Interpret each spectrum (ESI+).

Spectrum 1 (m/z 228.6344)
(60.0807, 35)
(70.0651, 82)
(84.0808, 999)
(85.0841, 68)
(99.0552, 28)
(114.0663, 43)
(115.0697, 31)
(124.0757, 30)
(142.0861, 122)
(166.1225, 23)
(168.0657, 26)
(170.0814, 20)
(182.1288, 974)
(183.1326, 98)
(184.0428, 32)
No confident match or formula. RT 177 s. Energy setting: 35.

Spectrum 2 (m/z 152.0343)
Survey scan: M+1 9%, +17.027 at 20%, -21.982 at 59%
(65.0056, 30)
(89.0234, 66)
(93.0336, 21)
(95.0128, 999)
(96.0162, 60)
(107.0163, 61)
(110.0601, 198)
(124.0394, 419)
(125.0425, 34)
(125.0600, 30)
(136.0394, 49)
[M+H-H2O]+ of C7H7NO4; best candidate, uncertain: N-(2-furoyl)glycine, O=C(O)CNC(=O)c1ccco1. Estimated probability 0.53. RT 180 s. Energy setting: 35.
Peak assignments: 124.0394 C6H6NO2+ (loss of CO); 95.0128 C5H3O2+ (loss of C2H3NO)
Structure candidates for C7H7NO4 [M+H-H2O]+, most likely first: N-(2-furoyl)glycine, O=C(O)CNC(=O)c1ccco1 (0.53); other (0.47)

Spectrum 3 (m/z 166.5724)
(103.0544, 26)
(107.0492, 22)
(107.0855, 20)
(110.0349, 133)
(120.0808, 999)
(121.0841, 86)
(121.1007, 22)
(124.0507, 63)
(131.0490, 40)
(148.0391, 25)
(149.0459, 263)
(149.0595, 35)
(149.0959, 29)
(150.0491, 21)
Unknown. RT 189 s. Energy setting: 35.

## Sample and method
Mass spectrometer: Thermo Orbitrap Exploris 480
Run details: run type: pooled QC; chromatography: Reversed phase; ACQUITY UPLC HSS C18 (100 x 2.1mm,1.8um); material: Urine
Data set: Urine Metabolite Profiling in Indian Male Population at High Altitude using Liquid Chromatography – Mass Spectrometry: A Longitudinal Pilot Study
